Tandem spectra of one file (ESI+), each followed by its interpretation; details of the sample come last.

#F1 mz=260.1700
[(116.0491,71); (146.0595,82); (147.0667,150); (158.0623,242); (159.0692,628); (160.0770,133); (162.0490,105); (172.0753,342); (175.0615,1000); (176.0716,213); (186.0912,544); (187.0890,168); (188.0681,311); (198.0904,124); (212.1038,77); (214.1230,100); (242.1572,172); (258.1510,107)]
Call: Likely calcium adduct ion: CaC15H26N+. This scan alone may not settle the call. Estimated probability 0.73. Observed at 3.5 min.

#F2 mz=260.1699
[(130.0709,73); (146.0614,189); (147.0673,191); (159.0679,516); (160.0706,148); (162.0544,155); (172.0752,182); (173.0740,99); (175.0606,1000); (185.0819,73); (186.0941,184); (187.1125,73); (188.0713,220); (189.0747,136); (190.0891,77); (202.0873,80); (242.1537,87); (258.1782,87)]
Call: Likely calcium adduct ion: CaC15H26N+. Estimated probability 0.82. Observed at 3.4 min.

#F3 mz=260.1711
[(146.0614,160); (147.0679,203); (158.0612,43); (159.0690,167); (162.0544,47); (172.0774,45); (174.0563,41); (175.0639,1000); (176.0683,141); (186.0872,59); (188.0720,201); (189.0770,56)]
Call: Likely calcium adduct ion: CaC15H26N+. This scan alone may not settle the call. Estimated probability 0.81. Observed at 4.1 min.

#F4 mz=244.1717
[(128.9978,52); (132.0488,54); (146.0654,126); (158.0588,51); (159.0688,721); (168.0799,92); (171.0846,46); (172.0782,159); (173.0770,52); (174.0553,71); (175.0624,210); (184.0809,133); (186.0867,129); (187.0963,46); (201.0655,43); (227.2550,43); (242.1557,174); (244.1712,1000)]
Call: C16H22NO+; most likely C16H21NO as [M+H]+. No structure assigned. Observed at 3.6 min.

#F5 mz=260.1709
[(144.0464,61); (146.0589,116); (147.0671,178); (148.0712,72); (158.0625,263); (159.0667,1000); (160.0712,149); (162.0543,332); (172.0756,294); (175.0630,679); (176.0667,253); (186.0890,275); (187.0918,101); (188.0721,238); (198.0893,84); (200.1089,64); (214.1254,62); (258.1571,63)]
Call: Likely calcium adduct ion: CaC15H26N+. Estimated probability 0.82. Observed at 3.7 min.

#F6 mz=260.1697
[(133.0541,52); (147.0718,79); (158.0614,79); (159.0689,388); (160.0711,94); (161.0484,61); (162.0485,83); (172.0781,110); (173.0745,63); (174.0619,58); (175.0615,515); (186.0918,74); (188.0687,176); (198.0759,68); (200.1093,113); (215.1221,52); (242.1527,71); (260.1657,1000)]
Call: Likely calcium adduct ion: CaC15H26N+. Estimated probability 0.53. Observed at 3.2 min.

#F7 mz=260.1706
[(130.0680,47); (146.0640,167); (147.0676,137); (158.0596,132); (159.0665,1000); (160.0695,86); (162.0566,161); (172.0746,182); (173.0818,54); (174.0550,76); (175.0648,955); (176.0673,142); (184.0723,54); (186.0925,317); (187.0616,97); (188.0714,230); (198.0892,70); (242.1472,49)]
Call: Likely calcium adduct ion: CaC15H26N+. Estimated probability 0.82. Observed at 3.6 min.

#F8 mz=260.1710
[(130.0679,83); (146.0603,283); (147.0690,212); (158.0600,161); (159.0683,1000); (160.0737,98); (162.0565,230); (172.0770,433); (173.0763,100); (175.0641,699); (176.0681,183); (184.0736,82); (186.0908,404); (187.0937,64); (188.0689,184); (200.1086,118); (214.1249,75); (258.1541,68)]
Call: Likely calcium adduct ion: CaC15H26N+. Estimated probability 0.82. Observed at 3.7 min.

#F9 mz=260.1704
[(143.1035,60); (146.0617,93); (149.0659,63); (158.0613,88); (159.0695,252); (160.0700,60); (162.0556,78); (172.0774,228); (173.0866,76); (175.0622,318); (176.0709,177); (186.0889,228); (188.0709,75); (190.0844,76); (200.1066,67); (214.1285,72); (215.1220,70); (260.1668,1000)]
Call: Likely calcium adduct ion: CaC15H26N+. Estimated probability 0.82. Observed at 3.3 min.

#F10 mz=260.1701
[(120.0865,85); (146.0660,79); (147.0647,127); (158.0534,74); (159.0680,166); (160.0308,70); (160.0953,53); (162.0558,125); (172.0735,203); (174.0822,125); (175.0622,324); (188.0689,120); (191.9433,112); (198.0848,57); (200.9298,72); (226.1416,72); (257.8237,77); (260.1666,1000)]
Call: Likely calcium adduct ion: CaC15H26N+. This scan alone may not settle the call. Estimated probability 0.68. Observed at 3.2 min.

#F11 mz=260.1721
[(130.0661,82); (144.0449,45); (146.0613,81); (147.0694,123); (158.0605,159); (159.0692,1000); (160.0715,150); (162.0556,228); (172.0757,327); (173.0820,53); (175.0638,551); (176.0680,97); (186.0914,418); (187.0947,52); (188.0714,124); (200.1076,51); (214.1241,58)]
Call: Likely calcium adduct ion: CaC15H26N+. Estimated probability 0.70. Observed at 4.0 min.

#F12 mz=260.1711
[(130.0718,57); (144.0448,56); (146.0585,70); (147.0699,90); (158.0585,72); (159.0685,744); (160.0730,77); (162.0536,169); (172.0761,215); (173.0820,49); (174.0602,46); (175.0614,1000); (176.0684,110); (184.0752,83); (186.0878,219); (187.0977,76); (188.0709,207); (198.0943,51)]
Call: Likely calcium adduct ion: CaC15H26N+. Estimated probability 0.82. Observed at 3.8 min.

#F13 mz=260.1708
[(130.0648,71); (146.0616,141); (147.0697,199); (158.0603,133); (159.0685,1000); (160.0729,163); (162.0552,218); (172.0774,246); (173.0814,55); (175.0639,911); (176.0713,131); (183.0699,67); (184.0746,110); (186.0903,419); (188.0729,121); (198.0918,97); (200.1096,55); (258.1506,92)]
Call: Likely calcium adduct ion: CaC15H26N+. Estimated probability 0.82. Observed at 3.9 min.

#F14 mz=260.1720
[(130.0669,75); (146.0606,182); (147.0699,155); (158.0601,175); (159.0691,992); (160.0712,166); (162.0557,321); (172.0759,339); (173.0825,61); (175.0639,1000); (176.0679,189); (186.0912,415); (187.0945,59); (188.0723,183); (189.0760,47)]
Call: Likely calcium adduct ion: CaC15H26N+. Estimated probability 0.82. Observed at 4.1 min.

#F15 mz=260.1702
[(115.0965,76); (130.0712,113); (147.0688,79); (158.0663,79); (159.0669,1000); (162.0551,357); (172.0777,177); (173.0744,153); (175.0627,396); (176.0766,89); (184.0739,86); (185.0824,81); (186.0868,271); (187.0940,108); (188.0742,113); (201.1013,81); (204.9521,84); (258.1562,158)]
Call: Likely calcium adduct ion: CaC15H26N+. Estimated probability 0.70. Observed at 3.4 min.

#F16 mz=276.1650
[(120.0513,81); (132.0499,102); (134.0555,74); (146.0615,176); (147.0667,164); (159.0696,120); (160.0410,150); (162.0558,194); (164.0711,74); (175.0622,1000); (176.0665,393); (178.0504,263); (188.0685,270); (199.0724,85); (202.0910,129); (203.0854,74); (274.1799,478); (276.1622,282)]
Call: Likely calcium adduct ion: CaC15H26NO+. This scan alone may not settle the call. Estimated probability 0.70. Observed at 4.0 min.

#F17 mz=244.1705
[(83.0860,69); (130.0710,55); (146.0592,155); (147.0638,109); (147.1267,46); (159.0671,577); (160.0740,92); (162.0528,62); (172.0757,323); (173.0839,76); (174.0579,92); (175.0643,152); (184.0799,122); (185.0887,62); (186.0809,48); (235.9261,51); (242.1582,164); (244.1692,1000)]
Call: C16H22NO+; most likely C16H21NO as [M+H]+. No structure assigned. Estimated probability 0.89. Observed at 3.6 min.
Peaks: 83.0860 C6H11+; 146.0592 C9H8NO+; 160.0740 C10H10NO+; 172.0757 C11H10NO+; 244.1692 precursor
Candidates for C16H21NO [M+H]+, with the chance of each: HHQ, CCCCCCCc1cc(=O)c2ccccc2[nH]1, p=9%; 2-(5-methylhexyl)-1H-quinolin-4-one, CC(C)CCCCc1cc(=O)c2ccccc2[nH]1, p=3%; 2-hexyl-3-methyl-1H-quinolin-4-one, CCCCCCc1[nH]c2ccccc2c(=O)c1C (in silico), p=3%; other, p=85%

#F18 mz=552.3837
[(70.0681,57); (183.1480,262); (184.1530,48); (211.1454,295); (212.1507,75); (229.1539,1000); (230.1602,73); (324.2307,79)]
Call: C28H50N5O6+; most likely C28H49N5O6 as [M+H]+. No structure assigned. Estimated probability 0.78. Observed at 3.1 min.
Peaks: 183.1480 C10H19N2O+; 211.1454 C11H19N2O2+; 229.1539 C11H21N2O3+; 324.2307 C17H30N3O3+
Candidates for C28H49N5O6 [M+H]+, with the chance of each: CC(C)CC(N)C(=O)N1CCCC1C(=O)NC(CC(C)C)C(=O)N1CCCC1C(=O)NC(CC(C)C)C(=O)O, p=15%; CCC(C)C(N)C(=O)N1CCCC1C(=O)NC(C(=O)N1CCCC1C(=O)NC(C(=O)O)C(C)CC)C(C)CC (in silico), p=3%; other, p=82%

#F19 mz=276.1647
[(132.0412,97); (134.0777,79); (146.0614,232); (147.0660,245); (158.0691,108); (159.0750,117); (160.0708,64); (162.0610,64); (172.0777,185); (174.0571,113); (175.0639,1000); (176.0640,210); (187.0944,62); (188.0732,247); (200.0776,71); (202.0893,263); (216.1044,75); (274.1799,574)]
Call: Likely calcium adduct ion: CaC15H26NO+. This scan alone may not settle the call. Estimated probability 0.66. Observed at 4.1 min.

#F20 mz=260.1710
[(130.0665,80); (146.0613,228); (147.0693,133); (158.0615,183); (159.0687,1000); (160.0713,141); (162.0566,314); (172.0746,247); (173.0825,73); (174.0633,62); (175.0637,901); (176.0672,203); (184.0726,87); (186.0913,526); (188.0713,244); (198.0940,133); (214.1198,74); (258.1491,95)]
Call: Likely calcium adduct ion: CaC15H26N+. Estimated probability 0.82. Observed at 3.9 min.

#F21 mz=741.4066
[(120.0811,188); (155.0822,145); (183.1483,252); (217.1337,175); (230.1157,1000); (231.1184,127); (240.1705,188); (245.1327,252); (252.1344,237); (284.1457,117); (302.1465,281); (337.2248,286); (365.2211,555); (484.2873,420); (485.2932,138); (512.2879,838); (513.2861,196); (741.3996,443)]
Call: Tentatively CCC(C)C(NC(=O)C1CCCN1C(=O)CNC(=O)C1CCCN1C(=O)C(N)Cc1ccccc1)C(=O)N1CCCC1C(=O)NC(CC(N)=O)C(=O)O or a related isomer (C36H52N8O9, [M+H]+). Estimated probability 0.62. Observed at 2.7 min.
Peaks: 120.0811 C8H10N+; 155.0822 C7H11N2O2+; 183.1483 C10H19N2O+; 217.1337 C13H17N2O+; 240.1705 C12H22N3O2+; 252.1344 C12H18N3O3+; 741.3996 precursor
Candidates for C36H52N8O9 [M+H]+, with the chance of each: CCC(C)C(NC(=O)C1CCCN1C(=O)CNC(=O)C1CCCN1C(=O)C(N)Cc1ccccc1)C(=O)N1CCCC1C(=O)NC(CC(N)=O)C(=O)O, p=62%; CC(C)CC(NC(=O)C1CCCN1C(=O)CNC(=O)C1CCCN1C(=O)C(N)Cc1ccccc1)C(=O)N1CCCC1C(=O)NC(CC(N)=O)C(=O)O (in silico), p=3%; other, p=35%

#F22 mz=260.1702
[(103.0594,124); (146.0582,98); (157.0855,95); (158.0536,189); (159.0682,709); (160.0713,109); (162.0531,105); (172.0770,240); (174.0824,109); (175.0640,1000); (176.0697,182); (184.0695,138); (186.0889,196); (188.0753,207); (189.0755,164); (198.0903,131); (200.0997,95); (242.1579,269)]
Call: Likely calcium adduct ion: CaC15H26N+. Estimated probability 0.53. Observed at 3.2 min.

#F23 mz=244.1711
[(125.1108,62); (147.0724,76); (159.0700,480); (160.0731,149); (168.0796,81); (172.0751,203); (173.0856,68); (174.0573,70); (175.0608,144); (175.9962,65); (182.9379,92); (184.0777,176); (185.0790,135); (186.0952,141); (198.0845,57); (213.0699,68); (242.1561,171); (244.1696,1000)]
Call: Ion formula probably C16H22NO+. This scan alone may not settle the call. Observed at 3.6 min.

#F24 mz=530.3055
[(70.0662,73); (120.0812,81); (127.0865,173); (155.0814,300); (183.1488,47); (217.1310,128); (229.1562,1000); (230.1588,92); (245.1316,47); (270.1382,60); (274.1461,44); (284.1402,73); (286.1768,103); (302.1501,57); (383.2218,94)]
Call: Tentatively CCC(C)C(NC(=O)C1CCCN1C(=O)CNC(=O)C1CCCN1C(=O)C(N)Cc1ccccc1)C(=O)O or a related isomer (C27H39N5O6, [M+H]+). Likely class: Polypeptides. Estimated probability 0.52. Observed at 2.7 min.
Peaks: 70.0662 C4H8N+; 120.0812 C8H10N+; 127.0865 C6H11N2O+; 155.0814 C7H11N2O2+; 183.1488 C10H19N2O+; 245.1316 C19H17+; 270.1382 C7H20N5O6+; 302.1501 C16H20N3O3+
Candidates for C27H39N5O6 [M+H]+, with the chance of each: CCC(C)C(NC(=O)C1CCCN1C(=O)CNC(=O)C1CCCN1C(=O)C(N)Cc1ccccc1)C(=O)O, p=36%; CC(C)CC(NC(=O)C1CCCN1C(=O)CNC(=O)C1CCCN1C(=O)C(N)Cc1ccccc1)C(=O)O (in silico), p=8%; CCC(C)C(NC(=O)C1CCCN1C(=O)C(Cc1ccccc1)NC(=O)C1CCCN1C(=O)CN)C(=O)O, p=4%; other, p=52%

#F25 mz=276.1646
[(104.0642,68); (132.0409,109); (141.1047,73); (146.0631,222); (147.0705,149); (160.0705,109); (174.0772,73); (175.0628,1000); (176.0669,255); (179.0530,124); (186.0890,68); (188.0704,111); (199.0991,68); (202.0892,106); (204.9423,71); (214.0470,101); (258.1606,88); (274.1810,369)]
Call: Likely calcium adduct ion: CaC15H26NO+. This scan alone may not settle the call. Estimated probability 0.58. Observed at 4.0 min.

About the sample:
Organism or sample type: Pseudomonas aeruginosa
MS platform: microTOF LC
Strain: PA14
Extract: ethyl acetate/methanol
Genotype: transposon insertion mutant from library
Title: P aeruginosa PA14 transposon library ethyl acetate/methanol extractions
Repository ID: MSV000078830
